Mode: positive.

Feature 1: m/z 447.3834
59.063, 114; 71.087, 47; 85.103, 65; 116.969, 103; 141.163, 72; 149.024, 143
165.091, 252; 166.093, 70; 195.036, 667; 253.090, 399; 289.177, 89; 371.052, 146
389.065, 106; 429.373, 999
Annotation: [M+H]+ of C29H50O3; a weak lead is Tocopherylquinone, CC1=C(C)C(=O)C(CCC(C)(O)CCCC(C)CCCC(C)CCCC(C)C)=C(C)C1=O or something close to it. Observed at 336 s.

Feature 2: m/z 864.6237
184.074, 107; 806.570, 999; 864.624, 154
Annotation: Tentative composition C46H88NO13+. What was isolated is the M+2 isotope of that ion. Observed at 361 s.

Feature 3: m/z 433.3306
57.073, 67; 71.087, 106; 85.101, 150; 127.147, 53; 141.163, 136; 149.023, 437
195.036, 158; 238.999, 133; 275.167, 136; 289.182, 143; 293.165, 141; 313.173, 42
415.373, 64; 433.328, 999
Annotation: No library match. No formula scored well. Fragments with one fitting formula: 141.163 C10H21+, 85.101 C6H13+, 71.087 C5H11+. Observed at 311 s.

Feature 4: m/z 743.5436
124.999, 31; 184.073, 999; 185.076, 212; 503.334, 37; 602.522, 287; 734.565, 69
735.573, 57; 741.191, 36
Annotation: Tentative composition C41H77NO8P+. Likely class: Glycerophospholipids. What was isolated is the M+1 isotope of that ion. Confidence 0.73. Observed at 402 s.

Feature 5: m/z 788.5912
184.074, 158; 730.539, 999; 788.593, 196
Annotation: Tentative composition C42H83N3O8P+. Confidence 0.58. Observed at 344 s.
Ranked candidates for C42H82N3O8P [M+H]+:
- CCCCCCCCCCCCCCCC(=O)OCC(COP(=O)([O-])OCC[N+](C)(C)C)OC(=O)CCCCCCCCCCCCC1(CCCC)N=N1 0.14
- CCCCCCCCCCCCCCCCCC(=O)OCC(COP(=O)([O-])OCC[N+](C)(C)C)OC(=O)CCCCCCCCCCC1(CCCC)N=N1 0.05
- CCCCCCCCCCCCCCCCCC(=O)OCC(COP(=O)([O-])OCC[N+](C)(C)C)OC(=O)CCCCC1(CCCCCCCCCC)N=N1 0.03
- something else 0.78

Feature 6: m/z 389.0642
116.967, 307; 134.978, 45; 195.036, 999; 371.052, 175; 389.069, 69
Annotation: Possibly a dimer of the ion at 195.036. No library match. Tentative formulas, best first: C17H17F2KN2O2P+, score 0.20. Observed at 308 s.

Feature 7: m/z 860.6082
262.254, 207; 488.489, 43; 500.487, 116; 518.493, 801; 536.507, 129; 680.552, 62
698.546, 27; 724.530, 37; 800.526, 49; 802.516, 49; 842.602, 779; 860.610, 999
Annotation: A weak lead: Hex2Cer 34:2;O2, C46H85NO13, [M+H]+. Confidence 0.82. Observed at 325 s.

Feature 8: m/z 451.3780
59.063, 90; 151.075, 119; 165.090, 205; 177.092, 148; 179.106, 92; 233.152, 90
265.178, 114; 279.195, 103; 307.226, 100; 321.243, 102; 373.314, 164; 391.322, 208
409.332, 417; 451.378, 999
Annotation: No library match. No formula scored well. Losses from the precursor: C3H6 to 409.332. Observed at 339 s.

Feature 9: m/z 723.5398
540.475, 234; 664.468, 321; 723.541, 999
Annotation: A weak lead: SM 34:2;O2, C39H77N2O6P, [M+Na]+. Confidence 0.55. Observed at 322 s.

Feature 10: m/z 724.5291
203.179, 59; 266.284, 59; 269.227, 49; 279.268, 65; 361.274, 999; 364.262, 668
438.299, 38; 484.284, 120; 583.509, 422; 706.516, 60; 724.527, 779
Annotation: A weak lead: PE O-36:5, C41H74NO7P, [M+H]+. Confidence 0.59. Observed at 405 s.

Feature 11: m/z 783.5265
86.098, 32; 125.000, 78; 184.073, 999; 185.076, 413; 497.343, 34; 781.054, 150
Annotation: Likely the lipid PC 34:6;O (C42H72NO9P, [M+NH4]+). Confidence 0.74. Observed at 380 s.

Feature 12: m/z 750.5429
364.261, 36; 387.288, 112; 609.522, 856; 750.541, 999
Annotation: Composition C43H77NO7P+; not identified further. Observed at 405 s.

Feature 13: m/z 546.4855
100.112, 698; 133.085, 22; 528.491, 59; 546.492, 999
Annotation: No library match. Tentative formulas, best first: C35H64NO3+, score 0.15. Fragments with one fitting formula: 100.112 C6H14N+. Observed at 337 s.

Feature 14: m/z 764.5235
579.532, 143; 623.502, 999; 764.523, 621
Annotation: Composition C43H75NO8P+; not identified further. Observed at 382 s.

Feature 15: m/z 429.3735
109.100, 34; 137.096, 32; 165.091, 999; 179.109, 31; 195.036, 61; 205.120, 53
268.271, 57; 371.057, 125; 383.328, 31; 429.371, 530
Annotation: Tentative composition C29H49O2+. Confidence 0.79. Observed at 326 s.

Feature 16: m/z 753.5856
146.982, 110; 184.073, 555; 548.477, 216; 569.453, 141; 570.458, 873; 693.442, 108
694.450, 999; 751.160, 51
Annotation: Tentative composition C43H82N2O6P+. A better scan would help confirm this. Observed at 344 s.

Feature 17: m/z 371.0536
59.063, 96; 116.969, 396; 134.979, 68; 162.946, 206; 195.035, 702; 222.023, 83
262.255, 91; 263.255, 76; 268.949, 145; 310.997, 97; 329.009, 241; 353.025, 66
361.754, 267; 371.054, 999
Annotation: Reads as metal adduct ion. A better scan would help confirm this. Confidence 0.73. Observed at 324 s.

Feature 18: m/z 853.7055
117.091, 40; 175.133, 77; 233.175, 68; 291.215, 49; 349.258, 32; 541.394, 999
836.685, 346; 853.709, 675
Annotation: Tentative composition C58H93O4+. Another ion of the same compound would help confirm this. Observed at 308 s.

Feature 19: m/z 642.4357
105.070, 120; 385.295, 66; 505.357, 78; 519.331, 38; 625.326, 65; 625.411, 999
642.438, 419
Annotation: Tentative composition C38H60NO7+. Confidence 0.51. Observed at 302 s.
Ranked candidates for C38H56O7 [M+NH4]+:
- CCCCCCCCCCCCCCCC(=O)OCC(O)C1OC(c2ccc(C)cc2)OC2COC(c3ccc(C)cc3)OC21 (in silico) 0.10
- something else 0.90

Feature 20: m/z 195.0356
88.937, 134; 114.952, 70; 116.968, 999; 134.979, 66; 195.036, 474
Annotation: Reads as inorganic or metal-containing ion. Confidence 0.80. Observed at 306 s.

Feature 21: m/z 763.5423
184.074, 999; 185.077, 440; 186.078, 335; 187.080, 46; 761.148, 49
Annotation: Tentative composition C44H77NO7P+. What was isolated is the M+1 isotope of that ion. Confidence 0.57. Observed at 410 s.

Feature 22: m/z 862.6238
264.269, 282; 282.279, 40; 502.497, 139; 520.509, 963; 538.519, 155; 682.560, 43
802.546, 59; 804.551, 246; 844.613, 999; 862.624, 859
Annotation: A weak lead: Hex2Cer 34:1;O2, C46H87NO13, [M+H]+. Confidence 0.67. Observed at 358 s.

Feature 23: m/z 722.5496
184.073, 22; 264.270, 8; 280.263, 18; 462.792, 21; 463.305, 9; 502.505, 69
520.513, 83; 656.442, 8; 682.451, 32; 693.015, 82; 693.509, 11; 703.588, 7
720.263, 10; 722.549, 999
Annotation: Tentative composition C40H78NNaO6P+. Another ion of the same compound would help confirm this. Observed at 357 s.

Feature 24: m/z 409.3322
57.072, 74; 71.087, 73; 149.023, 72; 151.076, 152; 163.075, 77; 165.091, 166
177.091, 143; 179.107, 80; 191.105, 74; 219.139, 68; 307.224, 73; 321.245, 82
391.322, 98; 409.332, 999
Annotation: Tentative composition C25H45O4+. A better scan would help confirm this. Confidence 0.75. Observed at 304 s.

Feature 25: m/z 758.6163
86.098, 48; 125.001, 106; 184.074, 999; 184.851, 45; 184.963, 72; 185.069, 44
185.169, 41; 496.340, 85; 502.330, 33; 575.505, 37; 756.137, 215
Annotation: Likely formula C42H81N2O6P ([M+NH4]+, ion C42H85N3O6P+). Confidence 0.81. Observed at 390 s.

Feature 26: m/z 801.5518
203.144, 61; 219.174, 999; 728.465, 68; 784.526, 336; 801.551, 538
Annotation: [M+NH4]+ of C48H69N3O6; best candidate, uncertain: Irganox 3114, CC(C)(C)c1cc(Cn2c(=O)n(Cc3cc(C(C)(C)C)c(O)c(C(C)(C)C)c3)c(=O)n(Cc3cc(C(C)(C)C)c(O)c(C(C)(C)C)c3)c2=O)cc(C(C)(C)C)c1O. Confidence 0.66. Observed at 345 s.
Ranked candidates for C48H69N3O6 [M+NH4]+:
- Irganox 3114, CC(C)(C)c1cc(Cn2c(=O)n(Cc3cc(C(C)(C)C)c(O)c(C(C)(C)C)c3)c(=O)n(Cc3cc(C(C)(C)C)c(O)c(C(C)(C)C)c3)c2=O)cc(C(C)(C)C)c1O 0.66
- something else 0.34

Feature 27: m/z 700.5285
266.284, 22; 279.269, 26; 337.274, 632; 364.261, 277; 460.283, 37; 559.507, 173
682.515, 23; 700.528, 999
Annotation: A weak lead: PE O-34:3, C39H74NO7P, [M+H]+. Confidence 0.58. Observed at 410 s.

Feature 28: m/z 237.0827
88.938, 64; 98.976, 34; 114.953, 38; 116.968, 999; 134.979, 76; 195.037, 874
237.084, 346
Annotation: Probably not a sample metabolite as such: calcium adduct ion, CaC8H21O3S+. Confidence 0.93. Observed at 311 s.

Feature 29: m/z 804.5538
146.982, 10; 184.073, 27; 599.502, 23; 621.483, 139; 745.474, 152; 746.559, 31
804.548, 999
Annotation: Composition C44H80NNaO8P+; not identified further. Likely class: Glycerophospholipids. Confidence 0.99. Observed at 368 s.

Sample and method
Organism or sample type: Homo sapiens
Material: fasted plasma
Clinical group: bipolar disorder (type I)
Method: positive mode QTOF
Study: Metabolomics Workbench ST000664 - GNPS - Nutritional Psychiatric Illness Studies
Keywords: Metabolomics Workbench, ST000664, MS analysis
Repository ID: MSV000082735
